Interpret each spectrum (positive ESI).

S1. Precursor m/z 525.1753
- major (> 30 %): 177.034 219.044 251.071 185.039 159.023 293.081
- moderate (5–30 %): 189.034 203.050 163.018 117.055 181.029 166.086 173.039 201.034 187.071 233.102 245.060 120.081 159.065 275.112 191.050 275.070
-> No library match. Tentative formulas, best first: C20H33N2O12S+ 0.10. Fragments with one fitting formula: 120.081 C8H10N+, 117.055 C5H9O3+. Commonly read as 120.081 (phenylalanine immonium), though other structures fit. RT = 2.2 min

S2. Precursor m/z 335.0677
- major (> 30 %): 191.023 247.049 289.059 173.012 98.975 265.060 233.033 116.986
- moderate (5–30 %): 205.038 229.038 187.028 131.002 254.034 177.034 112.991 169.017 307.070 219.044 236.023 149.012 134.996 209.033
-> Reads as metal adduct ion. (p = 0.75). RT = 2.3 min

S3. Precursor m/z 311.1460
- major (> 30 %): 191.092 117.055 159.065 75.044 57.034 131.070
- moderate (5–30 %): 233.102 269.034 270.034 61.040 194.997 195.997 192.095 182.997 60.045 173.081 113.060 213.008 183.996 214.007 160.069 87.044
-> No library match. Formula: undetermined. Fragments with one fitting formula: 173.081 C8H13O4+, 159.065 C7H11O4+, 131.070 C6H11O3+, 117.055 C5H9O3+, 113.060 C6H9O2+, 87.044 C4H7O2+, 75.044 C3H7O2+, 60.045 C2H6NO+, 57.034 C3H5O+. RT = 2.4 min

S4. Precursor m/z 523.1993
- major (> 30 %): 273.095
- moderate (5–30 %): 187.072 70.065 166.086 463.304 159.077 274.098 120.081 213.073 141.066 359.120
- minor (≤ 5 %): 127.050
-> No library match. Formula: undetermined. Fragments with one fitting formula: 159.077 C6H11N2O3+, 141.066 C6H9N2O2+, 120.081 C8H10N+, 70.065 C4H8N+. RT = 2.4 min

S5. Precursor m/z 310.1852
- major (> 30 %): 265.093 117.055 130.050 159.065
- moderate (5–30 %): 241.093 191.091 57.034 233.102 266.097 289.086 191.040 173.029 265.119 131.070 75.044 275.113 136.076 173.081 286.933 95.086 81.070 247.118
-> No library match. Formula: undetermined. Fragments with one fitting formula: 136.076 C8H10NO+, 131.070 C6H11O3+, 117.055 C5H9O3+, 95.086 C7H11+, 81.070 C6H9+, 75.044 C3H7O2+, 57.034 C3H5O+. RT = 2.4 min

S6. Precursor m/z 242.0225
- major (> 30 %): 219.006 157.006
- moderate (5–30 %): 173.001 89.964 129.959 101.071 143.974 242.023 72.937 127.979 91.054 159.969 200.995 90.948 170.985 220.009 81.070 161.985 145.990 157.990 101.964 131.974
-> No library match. Formula: undetermined. Fragments with one fitting formula: 91.054 C7H7+. RT = 2.5 min

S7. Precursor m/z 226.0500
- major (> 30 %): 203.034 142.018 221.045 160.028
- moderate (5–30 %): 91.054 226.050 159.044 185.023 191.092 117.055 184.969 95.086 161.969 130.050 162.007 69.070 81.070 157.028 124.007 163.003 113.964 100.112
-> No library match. Formula: undetermined. Fragments with one fitting formula: 130.050 C5H8NO3+. RT = 2.5 min

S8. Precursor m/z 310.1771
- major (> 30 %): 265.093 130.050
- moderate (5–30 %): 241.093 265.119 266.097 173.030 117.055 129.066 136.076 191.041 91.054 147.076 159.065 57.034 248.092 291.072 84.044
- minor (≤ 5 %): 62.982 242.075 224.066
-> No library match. Formula: undetermined. Neutral losses: C2H7N to 265.119. Fragments with one fitting formula: 159.065 C7H11O4+, 147.076 C5H11N2O3+, 136.076 C8H10NO+, 130.050 C5H8NO3+, 129.066 C5H9N2O2+, 117.055 C5H9O3+, 91.054 C7H7+, 84.044 C4H6NO+, 57.034 C3H5O+. RT = 2.5 min

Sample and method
Organism or sample type: Baboon
Acquired on: Q Exactive
Preparation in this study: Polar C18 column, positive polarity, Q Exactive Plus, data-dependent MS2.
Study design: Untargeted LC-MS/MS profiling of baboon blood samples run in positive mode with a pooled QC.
Material: blood
Method: Polar C18, positive polarity, Q Exactive Plus, ddMS2
Title: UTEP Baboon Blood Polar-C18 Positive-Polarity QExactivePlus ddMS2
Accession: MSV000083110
